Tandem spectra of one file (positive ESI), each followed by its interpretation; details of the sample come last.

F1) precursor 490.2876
56.974 : 2
60.960 : 2
70.065 : 11 [C4H8N+]
72.081 : 27 [C4H10N+]
74.060 : 19 [C3H8NO+]
75.055 : 16 [C2H7N2O+]
84.044 : 11 [C4H6NO+]
84.081 : 6 [C5H10N+]
86.096 : 96 [C5H12N+]
112.076 : 17 [C6H10NO+]
118.086 : 13 [C5H12NO2+]
128.889 : 2
129.102 : 3
130.086 : 36 [C6H12NO2+]
141.066 : 4
143.118 : 100 [C7H15N2O+]
144.121 : 3
157.097 : 20 [C7H13N2O2+]
159.076 : 4 [C6H11N2O3+]
171.113 : 26 [C8H15N2O2+]
175.107 : 18 [C7H15N2O3+]
185.092 : 41 [C8H13N2O3+]
198.086 : 4
203.102 : 17 [C8H15N2O4+]
229.066 : 3
242.113 : 44 [C10H16N3O4+]
260.123 : 12 [C10H18N3O5+]
283.176 : 4
345.214 : 13 [C15H29N4O5+]
364.784 : 3
370.391 : 3
373.209 : 3
-> C21H40N5O8+; most likely C21H39N5O8 as [M+H]+. No structure assigned. Confidence 0.87. RT = 1.7 min

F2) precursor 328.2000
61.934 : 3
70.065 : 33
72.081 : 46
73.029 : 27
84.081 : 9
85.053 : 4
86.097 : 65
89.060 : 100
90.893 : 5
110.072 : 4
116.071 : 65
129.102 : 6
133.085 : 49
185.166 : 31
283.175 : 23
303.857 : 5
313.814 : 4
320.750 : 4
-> Low-mass fragments fit 129.102 C6H13N2O+, 116.071 C5H10NO2+, 89.060 C4H9O2+, 86.097 C5H12N+, 84.081 C5H10N+, 73.029 C3H5O2+, 72.081 C4H10N+, 70.065 C4H8N+. Possible markers: 89.060 (polyethylene glycol unit), 86.097 (leucine or isoleucine immonium), 70.065 (proline immonium). No confident formula. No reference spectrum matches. RT = 1.5 min

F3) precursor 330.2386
54.950 : 1
55.055 : 4
59.042 : 1
69.070 : 3
70.065 : 11 [C4H8N+]
71.069 : 2
72.081 : 54 [C4H10N+]
73.084 : 2
84.045 : 3
84.081 : 6 [C5H10N+]
86.096 : 100 [C5H12N+]
87.100 : 3
120.081 : 3
129.102 : 4 [C6H13N2O+]
170.135 : 2
181.030 : 2
185.165 : 66 [C10H21N2O+]
186.167 : 2
206.261 : 2
213.160 : 14 [C11H21N2O2+]
216.143 : 3
271.024 : 2
-> C16H32N3O4+; most likely C16H31N3O4 as [M+H]+. No structure assigned. Confidence 0.99. RT = 1.7 min.
Chance of each structure for C16H31N3O4 [M+H]+: Leu-Val-Val, CC(C)CC(N)C(=O)NC(C(=O)NC(C(=O)O)C(C)C)C(C)C (0.11); Ile-Val-Val, CCC(C)C(N)C(=O)NC(C(=O)NC(C(=O)O)C(C)C)C(C)C (0.05); Val-Ile-Val, CCC(C)C(NC(=O)C(N)C(C)C)C(=O)NC(C(=O)O)C(C)C (0.05); Val-Leu-Val, CC(C)CC(NC(=O)C(N)C(C)C)C(=O)NC(C(=O)O)C(C)C (0.03); none of these (0.76)

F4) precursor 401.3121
70.065 : 35 [C4H8N+]
72.081 : 43 [C4H10N+]
84.044 : 6 [C4H6NO+]
84.081 : 100 [C5H10N+]
86.096 : 37 [C5H12N+]
93.021 : 4
129.103 : 11 [C6H13N2O+]
129.139 : 10 [C7H17N2+]
173.095 : 4 [C12H13O+]
178.219 : 5
181.170 : 5 [C11H21N2+]
197.166 : 11 [C11H21N2O+]
229.156 : 6
242.225 : 5
401.311 : 25 [precursor]
-> Best ion formula, uncertain: C20H41N4O4+. Confidence 0.74. RT = 1.5 min

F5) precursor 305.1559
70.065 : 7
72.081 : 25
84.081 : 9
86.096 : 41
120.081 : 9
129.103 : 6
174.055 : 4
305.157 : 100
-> Low-mass fragments fit 86.096 C5H12N+, 84.081 C5H10N+, 72.081 C4H10N+, 70.065 C4H8N+. Possible markers: 86.096 (leucine or isoleucine immonium), 84.081 (lysine or pipecolate immonium), 70.065 (proline immonium). No confident formula. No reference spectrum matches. RT = 1.6 min

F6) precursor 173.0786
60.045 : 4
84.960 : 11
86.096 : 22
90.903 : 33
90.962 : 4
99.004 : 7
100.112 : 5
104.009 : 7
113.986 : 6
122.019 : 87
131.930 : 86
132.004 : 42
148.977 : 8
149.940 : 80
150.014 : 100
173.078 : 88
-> No confident formula. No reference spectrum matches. RT = 1.6 min

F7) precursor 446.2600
55.055 : 5 [C4H7+]
70.066 : 33 [C4H8N+]
72.081 : 87 [C4H10N+]
74.060 : 5 [C3H8NO+]
84.045 : 10 [C4H6NO+]
84.081 : 9 [C5H10N+]
86.096 : 100 [C5H12N+]
87.100 : 6
112.066 : 5
118.087 : 6 [C5H12NO2+]
129.102 : 9 [C6H13N2O+]
143.118 : 5 [C7H15N2O+]
173.128 : 10 [C8H17N2O2+]
183.113 : 7 [C9H15N2O2+]
201.124 : 6
231.172 : 6
254.818 : 6
409.202 : 5
421.876 : 5
-> C19H36N5O7+; most likely C19H35N5O7 as [M+H]+. No structure assigned. Class: Polypeptides. A better scan would help confirm this. Confidence 0.92. RT = 1.7 min

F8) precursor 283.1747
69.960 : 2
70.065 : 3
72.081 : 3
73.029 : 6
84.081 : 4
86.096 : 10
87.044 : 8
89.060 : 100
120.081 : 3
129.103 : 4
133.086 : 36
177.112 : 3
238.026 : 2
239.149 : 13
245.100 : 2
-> Low-mass fragments fit 89.060 C4H9O2+, 86.096 C5H12N+, 73.029 C3H5O2+. Possible markers: 89.060 (polyethylene glycol unit). No confident formula. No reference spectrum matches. RT = 1.5 min

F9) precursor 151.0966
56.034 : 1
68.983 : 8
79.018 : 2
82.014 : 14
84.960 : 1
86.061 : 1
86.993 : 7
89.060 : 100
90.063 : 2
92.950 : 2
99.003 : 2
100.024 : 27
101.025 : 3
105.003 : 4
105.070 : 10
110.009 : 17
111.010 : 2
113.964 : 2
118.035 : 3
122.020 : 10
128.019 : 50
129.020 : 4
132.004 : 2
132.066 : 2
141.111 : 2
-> Likely Triethylene glycol, OCCOCCOCCO (C6H14O4, [M+H]+). Much of the strong signal is not assigned to this ion. RT = 1.5 min

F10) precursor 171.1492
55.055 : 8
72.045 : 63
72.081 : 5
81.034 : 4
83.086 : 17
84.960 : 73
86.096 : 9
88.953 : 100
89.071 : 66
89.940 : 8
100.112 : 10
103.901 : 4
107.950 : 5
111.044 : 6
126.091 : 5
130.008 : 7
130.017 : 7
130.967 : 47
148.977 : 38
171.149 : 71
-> C9H19N2O+; most likely C9H18N2O as [M+H]+. No structure assigned. Much of the strong signal is not assigned to this ion. RT = 1.4 min

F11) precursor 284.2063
70.065 : 5
72.081 : 8
73.029 : 23 [C3H5O2+]
84.081 : 2
85.039 : 2
86.096 : 12
87.044 : 2
89.060 : 100 [C4H9O2+]
90.063 : 3
120.081 : 3
122.899 : 2
125.075 : 3
133.086 : 49 [C6H13O3+]
134.088 : 2
137.061 : 2
177.112 : 4
188.068 : 13
221.081 : 3
239.149 : 36 [C10H23O6+ (loss of C2H7N)]
267.088 : 3
-> C12H30NO6+; most likely C12H26O6 as [M+NH4]+. No structure assigned. Class: Organooxygen compounds. Confidence 0.89. RT = 1.6 min.
Chance of each structure for C12H26O6 [M+NH4]+: 3,6,9,12,15-Pentaoxaheptadecan-1-ol, CCOCCOCCOCCOCCOCCO (0.54); none of these (0.46)

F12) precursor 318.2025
55.033 : 1
60.045 : 6 [C2H6NO+]
70.065 : 9 [C4H8N+]
72.081 : 14 [C4H10N+]
84.081 : 2
86.096 : 26 [C5H12N+]
87.056 : 12 [C3H7N2O+]
87.100 : 1
93.036 : 1
102.091 : 2
105.066 : 3
114.092 : 2
116.071 : 2
118.086 : 3
120.081 : 2
127.167 : 1
128.107 : 12 [C7H14NO+]
129.103 : 2
158.018 : 1
159.113 : 18 [C7H15N2O2+]
173.128 : 100 [C8H17N2O2+]
174.132 : 3
179.035 : 1
187.107 : 3
201.123 : 11 [C9H17N2O3+]
-> Tentatively Ser-Val-Leu, CC(C)CC(NC(=O)C(NC(=O)C(N)CO)C(C)C)C(=O)O or a related isomer (C14H27N3O5, [M+H]+). Class: Carboxylic acids and derivatives. Confidence 0.51. RT = 1.6 min.
Chance of each structure for C14H27N3O5 [M+H]+: Ser-Val-Ile, CCC(C)C(NC(=O)C(NC(=O)C(N)CO)C(C)C)C(=O)O (0.20); Ser-Val-Leu, CC(C)CC(NC(=O)C(NC(=O)C(N)CO)C(C)C)C(=O)O (0.15); Ser-Leu-Val, CC(C)CC(NC(=O)C(N)CO)C(=O)NC(C(=O)O)C(C)C (0.07); none of these (0.58)

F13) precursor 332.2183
56.050 : 6 [C3H6N+]
60.045 : 1
63.026 : 1
70.065 : 3
72.081 : 20 [C4H10N+]
74.060 : 10 [C3H8NO+]
84.045 : 7 [C4H6NO+]
84.081 : 8 [C5H10N+]
86.096 : 29 [C5H12N+]
88.040 : 1
95.990 : 1
101.071 : 26 [C4H9N2O+]
109.982 : 1
110.072 : 2
120.081 : 2
128.107 : 7 [C7H14NO+]
129.103 : 12 [C6H13N2O+]
132.102 : 2
142.122 : 1
143.118 : 6 [C7H15N2O+]
149.060 : 2
173.128 : 100 [C8H17N2O2+]
174.132 : 3
187.144 : 53 [C9H19N2O2+]
201.123 : 18 [C9H17N2O3+]
215.140 : 7 [C10H19N2O3+]
264.002 : 1
283.134 : 2
-> C15H30N3O5+; most likely C15H29N3O5 as [M+H]+. No structure assigned. Confidence 0.98. RT = 1.6 min.
Chance of each structure for C15H29N3O5 [M+H]+: Thr-Val-Leu, CC(C)CC(NC(=O)C(NC(=O)C(N)C(C)O)C(C)C)C(=O)O (0.20); Thr-Val-Ile, CCC(C)C(NC(=O)C(NC(=O)C(N)C(C)O)C(C)C)C(=O)O (0.14); none of these (0.66)

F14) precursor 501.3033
55.055 : 1
56.050 : 1
69.070 : 4 [C5H9+]
70.065 : 5 [C4H8N+]
72.081 : 19 [C4H10N+]
74.060 : 1
83.061 : 2
84.044 : 11 [C4H6NO+]
84.081 : 1
86.096 : 100 [C5H12N+]
87.100 : 2
90.055 : 6 [C3H8NO2+]
101.071 : 8 [C4H9N2O+]
129.102 : 2
131.118 : 4 [C6H15N2O+]
143.118 : 14 [C7H15N2O+]
155.081 : 1
157.134 : 5 [C8H17N2O+]
162.858 : 1
171.113 : 12 [C8H15N2O2+]
200.103 : 36 [C8H14N3O3+]
201.087 : 20 [C8H13N2O4+]
218.114 : 6 [C8H16N3O4+]
225.123 : 1
239.175 : 2
242.150 : 6 [C11H20N3O3+]
249.245 : 1
331.197 : 1
336.171 : 1
407.933 : 1
-> Best ion formula, uncertain: C22H41N6O7+. Class: Carboxylic acids and derivatives. Confidence 0.73. RT = 1.7 min

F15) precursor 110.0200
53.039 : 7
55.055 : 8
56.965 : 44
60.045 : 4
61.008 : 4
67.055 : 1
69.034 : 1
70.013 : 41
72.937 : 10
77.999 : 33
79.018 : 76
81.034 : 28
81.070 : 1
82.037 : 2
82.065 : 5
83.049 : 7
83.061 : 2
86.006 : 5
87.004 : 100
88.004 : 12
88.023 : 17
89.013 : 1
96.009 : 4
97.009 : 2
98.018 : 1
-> Probably not a sample metabolite as such: magnesium adduct ion, MgC2H4N3O+. A better scan would help confirm this. Confidence 0.89. RT = 1.6 min

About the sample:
Source given for the study: environmental samples
Acquired on: Q Exactive
Preparation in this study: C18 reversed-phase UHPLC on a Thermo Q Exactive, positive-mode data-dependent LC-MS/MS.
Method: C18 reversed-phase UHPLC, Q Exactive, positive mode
Project: EMP 500 Metabolomics
Keywords: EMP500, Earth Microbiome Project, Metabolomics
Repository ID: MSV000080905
